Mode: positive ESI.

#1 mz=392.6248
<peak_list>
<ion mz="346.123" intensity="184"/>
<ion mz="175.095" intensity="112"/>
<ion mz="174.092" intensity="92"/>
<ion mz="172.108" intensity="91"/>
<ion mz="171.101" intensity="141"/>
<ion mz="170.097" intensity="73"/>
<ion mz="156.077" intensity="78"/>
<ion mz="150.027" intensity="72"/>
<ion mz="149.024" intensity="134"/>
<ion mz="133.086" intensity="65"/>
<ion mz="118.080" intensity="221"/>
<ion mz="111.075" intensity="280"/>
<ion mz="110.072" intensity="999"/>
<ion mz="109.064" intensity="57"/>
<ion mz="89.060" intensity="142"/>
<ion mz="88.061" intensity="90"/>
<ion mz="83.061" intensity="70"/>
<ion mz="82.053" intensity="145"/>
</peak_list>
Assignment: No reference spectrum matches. No confident formula. By mass alone: 156.077 C6H10N3O2+, 110.072 C5H8N3+, 89.060 C4H9O2+, 83.061 C4H7N2+. Commonly read as 110.072 (histidine immonium), though other structures fit. tR 502 s.

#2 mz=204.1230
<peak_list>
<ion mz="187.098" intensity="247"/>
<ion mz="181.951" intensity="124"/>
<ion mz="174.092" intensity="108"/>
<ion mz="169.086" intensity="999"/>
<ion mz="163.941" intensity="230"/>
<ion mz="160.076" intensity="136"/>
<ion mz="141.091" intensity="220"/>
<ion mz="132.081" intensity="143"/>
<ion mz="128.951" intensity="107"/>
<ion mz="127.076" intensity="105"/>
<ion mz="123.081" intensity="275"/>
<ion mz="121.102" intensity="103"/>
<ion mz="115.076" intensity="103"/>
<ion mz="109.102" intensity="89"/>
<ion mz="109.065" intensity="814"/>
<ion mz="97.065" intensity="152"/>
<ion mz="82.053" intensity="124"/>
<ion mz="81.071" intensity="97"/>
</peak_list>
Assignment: C9H18NO4+; most likely C9H14O4 as [M+NH4]+. No structure assigned. tR 502 s.
Peak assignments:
187.098 C9H15O4+ (NH3 lost)
169.086 C9H13O3+ (H2O + NH3 lost)
141.091 C8H13O2+ (CH5NO2 lost)
127.076 C7H11O2+ (C2H7NO2 lost)
123.081 C8H11O+ (CH7NO3 lost)
115.076 C6H11O2+ (C3H7NO2 lost)
109.102 C8H13+ (CH5NO4 lost)
109.065 C7H9O+ (C2H9NO3 lost)
97.065 C6H9O+
81.071 C6H9+

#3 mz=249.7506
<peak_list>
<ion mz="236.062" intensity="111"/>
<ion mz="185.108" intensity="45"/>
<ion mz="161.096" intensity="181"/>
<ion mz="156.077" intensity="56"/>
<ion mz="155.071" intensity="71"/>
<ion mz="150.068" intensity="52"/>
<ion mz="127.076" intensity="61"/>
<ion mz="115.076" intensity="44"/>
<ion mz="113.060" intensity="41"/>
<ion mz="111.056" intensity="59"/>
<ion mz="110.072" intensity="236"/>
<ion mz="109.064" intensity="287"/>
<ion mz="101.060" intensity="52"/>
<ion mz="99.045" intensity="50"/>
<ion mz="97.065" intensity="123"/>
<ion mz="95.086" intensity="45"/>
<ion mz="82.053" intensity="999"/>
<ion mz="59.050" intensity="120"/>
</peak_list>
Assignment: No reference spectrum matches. No confident formula. tR 502 s.

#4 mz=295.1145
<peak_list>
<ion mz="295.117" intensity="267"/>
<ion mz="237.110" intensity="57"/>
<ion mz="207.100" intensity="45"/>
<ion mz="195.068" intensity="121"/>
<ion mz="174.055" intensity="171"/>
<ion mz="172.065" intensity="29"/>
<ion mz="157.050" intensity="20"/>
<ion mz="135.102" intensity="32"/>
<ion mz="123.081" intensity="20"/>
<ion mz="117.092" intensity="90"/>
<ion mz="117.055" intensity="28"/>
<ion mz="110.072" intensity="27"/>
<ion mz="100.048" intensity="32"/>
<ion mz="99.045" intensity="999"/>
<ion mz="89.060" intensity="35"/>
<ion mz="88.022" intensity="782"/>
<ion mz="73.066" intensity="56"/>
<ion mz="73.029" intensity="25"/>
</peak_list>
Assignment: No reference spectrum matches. No confident formula. By mass alone: 117.092 C6H13O2+, 99.045 C5H7O2+, 73.066 C4H9O+. tR 502 s.

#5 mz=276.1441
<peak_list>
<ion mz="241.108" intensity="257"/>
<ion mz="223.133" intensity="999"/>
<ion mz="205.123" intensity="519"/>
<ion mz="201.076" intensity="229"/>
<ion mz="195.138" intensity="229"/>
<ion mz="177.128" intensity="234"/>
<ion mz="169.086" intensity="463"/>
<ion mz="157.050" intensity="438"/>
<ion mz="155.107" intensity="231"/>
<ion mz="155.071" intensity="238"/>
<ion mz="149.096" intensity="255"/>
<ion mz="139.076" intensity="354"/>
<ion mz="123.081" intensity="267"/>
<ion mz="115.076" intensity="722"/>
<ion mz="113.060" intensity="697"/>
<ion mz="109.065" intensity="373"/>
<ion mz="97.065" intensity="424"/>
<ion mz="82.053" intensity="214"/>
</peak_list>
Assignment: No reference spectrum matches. No confident formula. Losses from the precursor: H2O + NH3 to 241.108. By mass alone: 123.081 C8H11O+, 115.076 C6H11O2+, 113.060 C6H9O2+, 109.065 C7H9O+, 97.065 C6H9O+. tR 502 s.

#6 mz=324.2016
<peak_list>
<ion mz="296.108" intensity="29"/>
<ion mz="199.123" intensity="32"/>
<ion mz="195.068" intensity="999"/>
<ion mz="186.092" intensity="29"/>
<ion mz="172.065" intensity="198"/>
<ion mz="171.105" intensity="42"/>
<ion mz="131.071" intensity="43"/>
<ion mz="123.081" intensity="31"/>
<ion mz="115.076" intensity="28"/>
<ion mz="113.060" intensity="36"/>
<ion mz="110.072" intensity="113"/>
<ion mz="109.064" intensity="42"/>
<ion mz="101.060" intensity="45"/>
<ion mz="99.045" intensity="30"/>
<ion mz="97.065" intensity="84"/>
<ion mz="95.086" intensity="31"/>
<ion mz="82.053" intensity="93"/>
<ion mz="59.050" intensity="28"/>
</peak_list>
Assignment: Composition C14H30NO7+; not identified further. This scan alone may not settle the call. Much of the strong signal is not assigned to this ion. tR 503 s.

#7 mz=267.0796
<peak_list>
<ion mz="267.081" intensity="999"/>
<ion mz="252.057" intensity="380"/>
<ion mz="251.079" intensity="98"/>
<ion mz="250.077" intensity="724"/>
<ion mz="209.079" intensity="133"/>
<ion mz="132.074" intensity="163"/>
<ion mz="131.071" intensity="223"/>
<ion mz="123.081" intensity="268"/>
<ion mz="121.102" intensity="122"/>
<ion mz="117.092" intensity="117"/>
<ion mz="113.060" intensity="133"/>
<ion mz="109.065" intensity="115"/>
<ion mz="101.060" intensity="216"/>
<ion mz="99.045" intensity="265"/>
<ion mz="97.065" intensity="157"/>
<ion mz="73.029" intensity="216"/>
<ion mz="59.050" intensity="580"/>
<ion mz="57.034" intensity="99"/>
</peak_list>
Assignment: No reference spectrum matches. No confident formula. By mass alone: 123.081 C8H11O+, 121.102 C9H13+, 113.060 C6H9O2+, 109.065 C7H9O+, 101.060 C5H9O2+, 99.045 C5H7O2+, 97.065 C6H9O+, 73.029 C3H5O2+, 59.050 C3H7O+, 57.034 C3H5O+. tR 503 s.

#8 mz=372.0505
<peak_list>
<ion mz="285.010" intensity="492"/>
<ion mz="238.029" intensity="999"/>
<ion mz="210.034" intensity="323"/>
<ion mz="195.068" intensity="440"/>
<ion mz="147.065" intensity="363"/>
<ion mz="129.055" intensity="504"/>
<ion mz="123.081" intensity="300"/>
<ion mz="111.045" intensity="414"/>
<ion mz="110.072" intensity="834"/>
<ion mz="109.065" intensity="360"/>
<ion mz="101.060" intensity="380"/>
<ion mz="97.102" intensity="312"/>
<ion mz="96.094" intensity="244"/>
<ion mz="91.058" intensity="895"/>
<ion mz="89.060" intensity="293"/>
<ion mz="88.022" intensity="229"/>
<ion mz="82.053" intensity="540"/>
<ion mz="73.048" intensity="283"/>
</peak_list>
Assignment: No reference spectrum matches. Tentative formulas, best first: C13H14N3O8S+ 0.65. If right, neutral C13H13N3O8S, [M+H]+. Assuming C13H14N3O8S+: fragments: 238.029 C9H8N3O3S+, 210.034 C8H8N3O2S+, 129.055 C6H9O3+, 123.081 C8H11O+, 111.045 C6H7O2+, 110.072 C5H8N3+, 109.065 C7H9O+, 101.060 C5H9O2+, 89.060 C4H9O2+, 88.022 C3H6NS+. tR 503 s.

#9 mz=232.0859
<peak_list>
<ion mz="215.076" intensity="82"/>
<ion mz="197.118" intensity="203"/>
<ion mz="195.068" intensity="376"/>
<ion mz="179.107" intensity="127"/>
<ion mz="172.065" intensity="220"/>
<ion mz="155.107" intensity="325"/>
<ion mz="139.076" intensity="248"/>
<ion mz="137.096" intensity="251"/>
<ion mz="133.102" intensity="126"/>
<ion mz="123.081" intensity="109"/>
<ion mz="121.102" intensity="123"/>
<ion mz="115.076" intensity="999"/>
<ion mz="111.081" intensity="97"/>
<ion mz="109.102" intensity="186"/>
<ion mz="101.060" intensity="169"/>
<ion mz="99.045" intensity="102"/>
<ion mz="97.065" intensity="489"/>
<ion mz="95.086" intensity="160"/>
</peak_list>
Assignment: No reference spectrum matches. No confident formula. Losses from the precursor: C2H4O2 to 172.065. By mass alone: 123.081 C8H11O+, 115.076 C6H11O2+, 111.081 C7H11O+, 101.060 C5H9O2+, 99.045 C5H7O2+, 97.065 C6H9O+, 95.086 C7H11+. tR 503 s.

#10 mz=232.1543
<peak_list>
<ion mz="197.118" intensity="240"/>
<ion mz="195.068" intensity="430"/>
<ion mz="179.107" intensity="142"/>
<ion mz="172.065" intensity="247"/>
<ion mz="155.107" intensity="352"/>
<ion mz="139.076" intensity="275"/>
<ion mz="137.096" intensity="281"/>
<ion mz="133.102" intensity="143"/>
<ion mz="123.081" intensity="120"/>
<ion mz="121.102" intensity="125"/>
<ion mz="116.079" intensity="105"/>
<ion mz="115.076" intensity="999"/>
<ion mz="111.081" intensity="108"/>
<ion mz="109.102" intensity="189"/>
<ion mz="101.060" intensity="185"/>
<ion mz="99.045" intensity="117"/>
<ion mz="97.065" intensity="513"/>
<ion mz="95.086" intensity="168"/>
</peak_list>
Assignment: Tentative composition C11H22NO4+. tR 504 s.
Peak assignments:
197.118 C11H17O3+ (H2O + NH3 lost)
179.107 C11H15O2+ (2 H2O + NH3 lost)
155.107 C9H15O2+ (C2H7NO2 lost)
139.076 C8H11O2+ (C3H11NO2 lost)
137.096 C9H13O+ (C2H9NO3 lost)
133.102 C10H13+ (CH9NO4 lost)
123.081 C8H11O+
121.102 C9H13+
115.076 C6H11O2+
111.081 C7H11O+
109.102 C8H13+
101.060 C5H9O2+
99.045 C5H7O2+
97.065 C6H9O+
95.086 C7H11+

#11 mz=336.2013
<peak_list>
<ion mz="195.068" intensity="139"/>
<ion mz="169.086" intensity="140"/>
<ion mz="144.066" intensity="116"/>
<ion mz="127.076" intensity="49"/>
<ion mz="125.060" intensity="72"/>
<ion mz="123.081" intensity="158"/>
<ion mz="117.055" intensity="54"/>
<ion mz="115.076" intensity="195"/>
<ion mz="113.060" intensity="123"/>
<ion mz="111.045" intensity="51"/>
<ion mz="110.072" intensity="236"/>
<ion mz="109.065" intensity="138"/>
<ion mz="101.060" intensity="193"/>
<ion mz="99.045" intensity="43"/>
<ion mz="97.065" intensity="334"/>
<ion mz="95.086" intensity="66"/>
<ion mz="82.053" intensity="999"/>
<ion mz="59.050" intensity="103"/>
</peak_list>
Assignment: Tentative composition C15H30NO7+. The call may need more than this one scan. tR 504 s.
Peak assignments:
169.086 C9H13O3+
127.076 C7H11O2+
125.060 C7H9O2+
123.081 C8H11O+
117.055 C5H9O3+
115.076 C6H11O2+
113.060 C6H9O2+
111.045 C6H7O2+
109.065 C7H9O+
101.060 C5H9O2+
99.045 C5H7O2+
97.065 C6H9O+
95.086 C7H11+
59.050 C3H7O+

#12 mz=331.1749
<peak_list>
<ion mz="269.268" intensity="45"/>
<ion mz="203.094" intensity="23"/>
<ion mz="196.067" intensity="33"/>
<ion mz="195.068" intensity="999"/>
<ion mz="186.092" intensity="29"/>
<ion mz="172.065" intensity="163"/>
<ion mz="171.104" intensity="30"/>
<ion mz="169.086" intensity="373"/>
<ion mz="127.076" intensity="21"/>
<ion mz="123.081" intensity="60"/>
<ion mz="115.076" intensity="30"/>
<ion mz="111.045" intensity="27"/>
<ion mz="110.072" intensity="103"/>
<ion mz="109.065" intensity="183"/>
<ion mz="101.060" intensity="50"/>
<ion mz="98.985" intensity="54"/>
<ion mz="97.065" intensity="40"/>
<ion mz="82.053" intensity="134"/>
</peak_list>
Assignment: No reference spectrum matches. No confident formula. By mass alone: 123.081 C8H11O+, 110.072 C5H8N3+, 101.060 C5H9O2+. tR 504 s.

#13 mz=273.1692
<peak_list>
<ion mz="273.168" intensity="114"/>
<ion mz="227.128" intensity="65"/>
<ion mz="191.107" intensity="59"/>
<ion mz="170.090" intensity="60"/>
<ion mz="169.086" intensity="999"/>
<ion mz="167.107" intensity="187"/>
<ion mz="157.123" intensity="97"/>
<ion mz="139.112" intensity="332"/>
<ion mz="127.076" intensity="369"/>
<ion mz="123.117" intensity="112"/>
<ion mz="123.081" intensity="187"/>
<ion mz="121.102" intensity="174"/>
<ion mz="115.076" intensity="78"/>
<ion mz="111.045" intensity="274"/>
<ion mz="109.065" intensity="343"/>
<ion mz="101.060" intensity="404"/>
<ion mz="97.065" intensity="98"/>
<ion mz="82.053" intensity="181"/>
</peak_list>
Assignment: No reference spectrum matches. Tentative formulas, best first: C14H25O5+ 0.47. By mass alone: 127.076 C7H11O2+, 123.117 C9H15+, 123.081 C8H11O+, 121.102 C9H13+, 115.076 C6H11O2+, 111.045 C6H7O2+, 109.065 C7H9O+, 101.060 C5H9O2+, 97.065 C6H9O+. tR 504 s.

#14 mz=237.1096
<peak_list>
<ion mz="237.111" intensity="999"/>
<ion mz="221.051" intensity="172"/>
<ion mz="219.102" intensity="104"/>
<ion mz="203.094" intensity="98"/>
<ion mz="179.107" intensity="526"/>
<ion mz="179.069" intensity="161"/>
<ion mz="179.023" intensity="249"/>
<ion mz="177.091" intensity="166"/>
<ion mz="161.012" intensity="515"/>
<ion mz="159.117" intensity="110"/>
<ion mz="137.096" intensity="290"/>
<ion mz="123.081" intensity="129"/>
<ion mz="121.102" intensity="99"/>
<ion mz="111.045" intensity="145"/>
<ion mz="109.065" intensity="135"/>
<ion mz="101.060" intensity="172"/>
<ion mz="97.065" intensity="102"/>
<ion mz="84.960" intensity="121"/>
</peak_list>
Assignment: Tentative composition C11H18NaO4+. tR 504 s.
Peak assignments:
237.111 C11H18NaO4+ precursor
179.107 C11H15O2+ (H3NaO2 lost)
179.069 C8H12NaO3+ (C3H6O lost)
177.091 C11H13O2+ (H5NaO2 lost)
137.096 C9H13O+
123.081 C8H11O+
121.102 C9H13+
111.045 C6H7O2+
109.065 C7H9O+
101.060 C5H9O2+
97.065 C6H9O+

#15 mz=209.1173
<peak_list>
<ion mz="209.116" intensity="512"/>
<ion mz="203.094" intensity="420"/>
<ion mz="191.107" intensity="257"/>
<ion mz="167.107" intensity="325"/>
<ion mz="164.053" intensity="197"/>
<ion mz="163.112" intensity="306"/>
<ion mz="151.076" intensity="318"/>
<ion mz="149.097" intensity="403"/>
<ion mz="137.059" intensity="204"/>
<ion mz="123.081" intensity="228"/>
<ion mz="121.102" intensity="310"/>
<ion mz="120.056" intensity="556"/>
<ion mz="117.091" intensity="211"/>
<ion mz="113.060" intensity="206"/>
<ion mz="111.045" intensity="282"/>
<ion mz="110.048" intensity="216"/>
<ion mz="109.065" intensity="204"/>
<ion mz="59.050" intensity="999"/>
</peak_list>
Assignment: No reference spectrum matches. No confident formula. Losses from the precursor: H2O to 191.107, C2H2O to 167.107, CH2O2 to 163.112, C2H4O2 to 149.097. By mass alone: 123.081 C8H11O+, 121.102 C9H13+, 117.091 C6H13O2+, 113.060 C6H9O2+, 111.045 C6H7O2+, 109.065 C7H9O+, 59.050 C3H7O+. tR 504 s.

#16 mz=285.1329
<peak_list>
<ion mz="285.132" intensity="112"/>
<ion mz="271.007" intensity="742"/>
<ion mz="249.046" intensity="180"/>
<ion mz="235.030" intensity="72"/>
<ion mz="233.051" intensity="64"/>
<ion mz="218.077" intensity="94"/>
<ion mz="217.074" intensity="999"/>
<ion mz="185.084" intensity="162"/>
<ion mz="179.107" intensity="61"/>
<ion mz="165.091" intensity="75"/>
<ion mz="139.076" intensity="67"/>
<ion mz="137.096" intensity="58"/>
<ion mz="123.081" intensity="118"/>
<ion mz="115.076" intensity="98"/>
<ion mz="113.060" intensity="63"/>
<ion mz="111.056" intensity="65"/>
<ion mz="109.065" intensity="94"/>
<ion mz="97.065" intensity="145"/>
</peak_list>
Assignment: Tentative composition C14H21O6+. Another ion of the same compound would help confirm this. Much of the strong signal is not assigned to this ion. tR 505 s.

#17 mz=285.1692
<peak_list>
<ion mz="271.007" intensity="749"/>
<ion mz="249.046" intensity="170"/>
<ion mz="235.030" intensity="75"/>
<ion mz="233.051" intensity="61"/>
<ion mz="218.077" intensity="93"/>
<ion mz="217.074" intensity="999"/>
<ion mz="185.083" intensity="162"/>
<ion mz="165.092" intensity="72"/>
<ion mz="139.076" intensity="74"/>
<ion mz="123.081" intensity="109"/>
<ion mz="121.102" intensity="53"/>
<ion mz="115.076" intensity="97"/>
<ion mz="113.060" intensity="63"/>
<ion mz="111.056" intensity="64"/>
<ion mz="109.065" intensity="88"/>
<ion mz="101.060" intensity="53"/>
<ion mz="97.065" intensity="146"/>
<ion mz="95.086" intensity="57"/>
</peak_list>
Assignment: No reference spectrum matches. No confident formula. By mass alone: 123.081 C8H11O+, 121.102 C9H13+, 115.076 C6H11O2+, 113.060 C6H9O2+, 111.056 C5H7N2O+, 109.065 C7H9O+, 101.060 C5H9O2+, 97.065 C6H9O+, 95.086 C7H11+. tR 505 s.

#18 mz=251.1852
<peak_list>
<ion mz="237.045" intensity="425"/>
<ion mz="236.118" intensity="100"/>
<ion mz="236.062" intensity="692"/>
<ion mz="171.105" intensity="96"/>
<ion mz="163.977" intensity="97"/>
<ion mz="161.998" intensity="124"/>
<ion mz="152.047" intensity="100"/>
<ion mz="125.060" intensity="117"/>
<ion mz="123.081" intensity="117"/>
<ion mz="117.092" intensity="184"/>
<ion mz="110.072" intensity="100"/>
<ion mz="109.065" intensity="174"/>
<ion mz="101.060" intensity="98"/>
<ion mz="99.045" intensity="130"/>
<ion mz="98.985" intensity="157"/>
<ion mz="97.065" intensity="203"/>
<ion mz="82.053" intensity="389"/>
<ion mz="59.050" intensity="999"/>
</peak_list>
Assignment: C12H27O5+; most likely C12H26O5 as [M+H]+. No structure assigned. Class: Organooxygen compounds. This scan alone may not settle the call. tR 505 s.
Peak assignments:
125.060 C7H9O2+
123.081 C8H11O+
117.092 C6H13O2+
109.065 C7H9O+
101.060 C5H9O2+
99.045 C5H7O2+
97.065 C6H9O+
59.050 C3H7O+
Chance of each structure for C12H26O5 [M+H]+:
Tetrapropylene glycol, CC(O)COC(C)COC(C)COC(C)CO (0.43)
CC(O)COCC(C)OC(C)COCC(C)O (0.06)
1-[2-[2-(2-hydroxypropoxy)propoxy]propoxy]propan-2-ol, CC(O)COCC(C)OCC(C)OCC(C)O (0.05)
3-[3-[3-(3-hydroxypropoxy)propoxy]propoxy]propan-1-ol, OCCCOCCCOCCCOCCCO (0.03)
not listed (0.43)

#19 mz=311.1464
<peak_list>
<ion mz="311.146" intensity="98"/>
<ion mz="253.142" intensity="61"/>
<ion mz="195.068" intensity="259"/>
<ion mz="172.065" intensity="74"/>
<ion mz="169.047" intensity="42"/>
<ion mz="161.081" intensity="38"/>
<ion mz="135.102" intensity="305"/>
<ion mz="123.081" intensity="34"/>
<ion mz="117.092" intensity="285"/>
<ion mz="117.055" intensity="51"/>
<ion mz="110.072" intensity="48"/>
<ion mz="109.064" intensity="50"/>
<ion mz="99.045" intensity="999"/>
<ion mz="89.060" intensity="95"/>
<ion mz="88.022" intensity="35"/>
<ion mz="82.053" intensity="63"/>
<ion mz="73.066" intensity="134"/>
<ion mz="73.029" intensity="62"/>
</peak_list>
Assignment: Tentative composition C14H24NaO6+. Another ion of the same compound would help confirm this. tR 505 s.
Peak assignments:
311.146 C14H24NaO6+ precursor
253.142 C12H22NaO4+ (C2H2O2 lost)
169.047 C6H10NaO4+
135.102 C6H15O3+
117.092 C6H13O2+
117.055 C5H9O3+
99.045 C5H7O2+
89.060 C4H9O2+
73.066 C4H9O+
73.029 C3H5O2+

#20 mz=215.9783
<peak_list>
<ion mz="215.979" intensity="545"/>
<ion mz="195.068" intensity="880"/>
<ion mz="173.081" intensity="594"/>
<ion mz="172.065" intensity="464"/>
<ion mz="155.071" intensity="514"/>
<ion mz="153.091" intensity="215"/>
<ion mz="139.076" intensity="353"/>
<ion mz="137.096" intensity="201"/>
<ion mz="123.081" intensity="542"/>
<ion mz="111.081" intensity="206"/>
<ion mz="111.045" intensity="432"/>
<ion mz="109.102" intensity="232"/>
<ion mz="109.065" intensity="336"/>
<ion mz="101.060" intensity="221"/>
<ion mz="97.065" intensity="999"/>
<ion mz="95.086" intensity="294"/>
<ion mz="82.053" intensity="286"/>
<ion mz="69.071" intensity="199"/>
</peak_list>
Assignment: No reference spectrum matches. No confident formula. tR 505 s.

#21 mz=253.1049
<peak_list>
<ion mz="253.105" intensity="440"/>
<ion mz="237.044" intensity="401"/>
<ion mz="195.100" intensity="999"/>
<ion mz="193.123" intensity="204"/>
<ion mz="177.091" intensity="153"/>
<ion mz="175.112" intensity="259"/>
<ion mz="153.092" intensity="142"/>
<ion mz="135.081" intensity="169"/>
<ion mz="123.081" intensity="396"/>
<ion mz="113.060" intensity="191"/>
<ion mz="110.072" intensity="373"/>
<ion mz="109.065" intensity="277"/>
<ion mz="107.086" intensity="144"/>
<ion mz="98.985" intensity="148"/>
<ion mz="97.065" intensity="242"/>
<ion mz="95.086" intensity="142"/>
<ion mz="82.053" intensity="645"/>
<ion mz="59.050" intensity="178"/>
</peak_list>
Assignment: C11H18NaO5+; most likely C11H18O5 as [M+Na]+. No structure assigned. tR 505 s.
Peak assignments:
253.105 C11H18NaO5+ precursor
195.100 C9H16NaO3+ (C2H2O2 lost)
177.091 C11H13O2+ (H5NaO3 lost)
153.092 C9H13O2+
135.081 C9H11O+
123.081 C8H11O+
113.060 C6H9O2+
109.065 C7H9O+
107.086 C8H11+
97.065 C6H9O+
95.086 C7H11+
59.050 C3H7O+

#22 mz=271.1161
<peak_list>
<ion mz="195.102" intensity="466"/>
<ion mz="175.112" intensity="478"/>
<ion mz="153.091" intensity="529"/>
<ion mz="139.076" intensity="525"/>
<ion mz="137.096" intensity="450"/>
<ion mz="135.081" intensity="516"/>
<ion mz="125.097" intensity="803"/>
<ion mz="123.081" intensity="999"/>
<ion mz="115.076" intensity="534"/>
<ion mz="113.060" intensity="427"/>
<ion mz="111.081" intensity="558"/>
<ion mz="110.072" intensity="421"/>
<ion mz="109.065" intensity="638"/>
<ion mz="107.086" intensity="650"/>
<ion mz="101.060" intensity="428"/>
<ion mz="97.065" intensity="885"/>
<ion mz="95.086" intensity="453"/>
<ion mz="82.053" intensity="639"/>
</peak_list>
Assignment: Tentative composition C11H20NaO6+. Another ion of the same compound would help confirm this. tR 506 s.
Peak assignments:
195.102 C11H15O3+ (H5NaO3 lost)
153.091 C9H13O2+
139.076 C8H11O2+
137.096 C9H13O+
135.081 C9H11O+
125.097 C8H13O+
123.081 C8H11O+
115.076 C6H11O2+
113.060 C6H9O2+
111.081 C7H11O+
109.065 C7H9O+
107.086 C8H11+
101.060 C5H9O2+
97.065 C6H9O+
95.086 C7H11+

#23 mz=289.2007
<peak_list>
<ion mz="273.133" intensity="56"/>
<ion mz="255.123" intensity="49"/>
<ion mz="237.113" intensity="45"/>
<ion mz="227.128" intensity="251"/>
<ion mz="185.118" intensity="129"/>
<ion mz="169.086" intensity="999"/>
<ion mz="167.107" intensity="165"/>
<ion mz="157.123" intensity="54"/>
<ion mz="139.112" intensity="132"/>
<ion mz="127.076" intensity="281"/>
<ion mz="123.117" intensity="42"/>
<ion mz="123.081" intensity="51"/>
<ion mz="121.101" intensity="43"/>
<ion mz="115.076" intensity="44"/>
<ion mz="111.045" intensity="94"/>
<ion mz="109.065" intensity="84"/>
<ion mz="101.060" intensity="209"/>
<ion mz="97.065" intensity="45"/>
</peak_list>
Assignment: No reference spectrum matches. Tentative formulas, best first: C15H29O5+ 0.26. By mass alone: 157.123 C9H17O2+, 127.076 C7H11O2+, 101.060 C5H9O2+. tR 506 s.

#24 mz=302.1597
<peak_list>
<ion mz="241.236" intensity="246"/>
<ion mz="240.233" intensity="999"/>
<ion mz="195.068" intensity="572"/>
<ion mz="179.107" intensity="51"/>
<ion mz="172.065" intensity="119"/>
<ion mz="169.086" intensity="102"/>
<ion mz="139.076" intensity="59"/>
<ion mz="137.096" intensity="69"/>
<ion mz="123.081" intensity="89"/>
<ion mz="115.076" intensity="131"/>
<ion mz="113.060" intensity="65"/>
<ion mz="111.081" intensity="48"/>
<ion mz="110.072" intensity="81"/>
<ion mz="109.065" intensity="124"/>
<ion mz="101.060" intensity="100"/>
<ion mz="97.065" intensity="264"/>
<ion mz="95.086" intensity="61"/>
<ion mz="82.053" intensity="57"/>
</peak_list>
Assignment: C14H24NO6+; most likely C14H20O6 as [M+NH4]+. No structure assigned. Much of the strong signal is not assigned to this ion. tR 506 s.

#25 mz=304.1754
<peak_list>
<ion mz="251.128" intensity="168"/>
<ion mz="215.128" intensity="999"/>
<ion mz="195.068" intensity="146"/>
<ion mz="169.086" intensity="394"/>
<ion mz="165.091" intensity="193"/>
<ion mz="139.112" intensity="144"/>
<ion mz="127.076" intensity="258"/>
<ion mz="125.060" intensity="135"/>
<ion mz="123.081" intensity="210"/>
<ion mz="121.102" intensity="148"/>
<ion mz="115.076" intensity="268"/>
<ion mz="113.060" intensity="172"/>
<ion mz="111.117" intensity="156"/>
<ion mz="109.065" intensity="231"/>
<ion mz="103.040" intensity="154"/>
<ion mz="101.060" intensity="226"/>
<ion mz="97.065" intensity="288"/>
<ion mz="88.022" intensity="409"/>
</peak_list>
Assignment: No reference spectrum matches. No confident formula. By mass alone: 127.076 C7H11O2+, 125.060 C7H9O2+, 123.081 C8H11O+, 121.102 C9H13+, 115.076 C6H11O2+, 113.060 C6H9O2+, 111.117 C8H15+, 109.065 C7H9O+, 103.040 C4H7O3+, 101.060 C5H9O2+, 97.065 C6H9O+. tR 507 s.

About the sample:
Source given for the study: environmental samples
Sample: material: fracking fluid; method: amino acid targeted analysis
Title: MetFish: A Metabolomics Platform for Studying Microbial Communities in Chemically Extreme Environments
